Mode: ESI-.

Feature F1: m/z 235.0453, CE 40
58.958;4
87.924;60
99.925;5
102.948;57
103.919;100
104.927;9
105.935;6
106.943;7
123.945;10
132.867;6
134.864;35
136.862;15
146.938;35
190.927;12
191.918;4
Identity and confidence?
Likely inorganic or metal-containing ion. The spectrum may be mixed. Observed at 1.0 min.

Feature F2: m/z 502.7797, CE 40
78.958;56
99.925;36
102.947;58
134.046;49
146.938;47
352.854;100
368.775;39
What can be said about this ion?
Likely inorganic or metal-containing ion. The spectrum may be mixed. Observed at 1.0 min.

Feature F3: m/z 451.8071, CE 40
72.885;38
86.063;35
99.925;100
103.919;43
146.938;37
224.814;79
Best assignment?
Likely inorganic or metal-containing ion. The spectrum may be mixed. Observed at 1.0 min.

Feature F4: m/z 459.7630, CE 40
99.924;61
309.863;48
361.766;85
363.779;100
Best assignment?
Likely inorganic or metal-containing ion. Observed at 1.0 min.

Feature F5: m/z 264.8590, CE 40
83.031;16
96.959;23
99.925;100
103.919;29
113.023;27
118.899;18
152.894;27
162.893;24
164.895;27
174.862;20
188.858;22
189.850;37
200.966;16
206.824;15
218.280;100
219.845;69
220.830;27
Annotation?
Likely inorganic or metal-containing ion. The spectrum may be mixed. Observed at 1.0 min.

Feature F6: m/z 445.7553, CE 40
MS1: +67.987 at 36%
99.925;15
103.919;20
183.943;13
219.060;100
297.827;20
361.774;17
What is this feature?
Likely inorganic or metal-containing ion. Observed at 1.1 min.

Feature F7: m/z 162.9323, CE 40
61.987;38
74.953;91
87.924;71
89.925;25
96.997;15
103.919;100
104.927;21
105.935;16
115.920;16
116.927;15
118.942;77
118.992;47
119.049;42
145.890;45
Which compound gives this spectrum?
Likely inorganic or metal-containing ion. The spectrum may be mixed. Observed at 1.1 min.

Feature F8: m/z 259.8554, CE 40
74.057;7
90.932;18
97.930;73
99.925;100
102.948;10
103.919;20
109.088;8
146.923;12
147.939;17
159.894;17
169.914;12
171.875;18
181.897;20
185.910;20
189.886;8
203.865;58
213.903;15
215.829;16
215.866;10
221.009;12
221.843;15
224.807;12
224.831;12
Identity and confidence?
Likely inorganic or metal-containing ion. The spectrum may be mixed. Observed at 1.1 min.

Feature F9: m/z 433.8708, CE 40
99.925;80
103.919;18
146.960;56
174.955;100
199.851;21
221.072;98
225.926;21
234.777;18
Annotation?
Likely inorganic or metal-containing ion. Observed at 1.2 min.

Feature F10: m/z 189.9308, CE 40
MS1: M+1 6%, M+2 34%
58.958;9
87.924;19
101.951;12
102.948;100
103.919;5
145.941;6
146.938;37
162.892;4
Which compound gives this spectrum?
Likely inorganic or metal-containing ion. Observed at 1.2 min.

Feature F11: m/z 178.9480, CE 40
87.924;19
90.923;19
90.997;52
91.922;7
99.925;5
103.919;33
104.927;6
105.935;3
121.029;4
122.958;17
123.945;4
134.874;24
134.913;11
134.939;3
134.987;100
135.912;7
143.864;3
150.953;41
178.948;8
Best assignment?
Likely inorganic or metal-containing ion. The spectrum may be mixed. Observed at 1.2 min.

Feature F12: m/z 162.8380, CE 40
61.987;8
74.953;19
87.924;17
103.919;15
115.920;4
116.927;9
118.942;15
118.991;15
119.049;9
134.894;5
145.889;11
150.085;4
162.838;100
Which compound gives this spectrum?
Likely inorganic or metal-containing ion. The spectrum may be mixed. Observed at 1.2 min.

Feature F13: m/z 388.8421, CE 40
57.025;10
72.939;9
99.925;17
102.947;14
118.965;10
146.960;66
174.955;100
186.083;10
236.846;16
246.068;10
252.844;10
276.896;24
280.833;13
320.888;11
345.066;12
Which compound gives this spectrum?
Likely inorganic or metal-containing ion. The spectrum may be mixed. Observed at 1.2 min.

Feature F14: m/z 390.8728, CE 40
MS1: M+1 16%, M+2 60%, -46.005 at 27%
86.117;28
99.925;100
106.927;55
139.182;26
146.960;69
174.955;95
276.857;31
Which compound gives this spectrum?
Likely inorganic or metal-containing ion. Observed at 1.2 min.

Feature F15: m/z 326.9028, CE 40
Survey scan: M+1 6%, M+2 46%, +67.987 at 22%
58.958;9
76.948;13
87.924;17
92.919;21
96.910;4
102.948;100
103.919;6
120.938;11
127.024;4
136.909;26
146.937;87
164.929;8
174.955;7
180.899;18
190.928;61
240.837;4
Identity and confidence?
Likely inorganic or metal-containing ion. Observed at 1.2 min.

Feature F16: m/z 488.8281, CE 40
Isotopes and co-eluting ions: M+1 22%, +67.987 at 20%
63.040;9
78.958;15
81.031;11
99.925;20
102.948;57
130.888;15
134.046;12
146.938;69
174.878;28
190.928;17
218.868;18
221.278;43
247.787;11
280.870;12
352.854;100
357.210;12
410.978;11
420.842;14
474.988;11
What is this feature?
Likely inorganic or metal-containing ion. Observed at 1.2 min.

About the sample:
Source: Edwardsiella tarda
Acquired on: Agilent 6470A
Preparation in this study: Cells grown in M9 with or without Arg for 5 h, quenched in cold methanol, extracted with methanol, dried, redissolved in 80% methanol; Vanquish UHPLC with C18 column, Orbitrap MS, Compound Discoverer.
Run details: treatment: exogenous L-arginine; time: 5 h; material: Bacterial cells; strain: ATCC 15947; medium: M9 minimal medium
Dataset: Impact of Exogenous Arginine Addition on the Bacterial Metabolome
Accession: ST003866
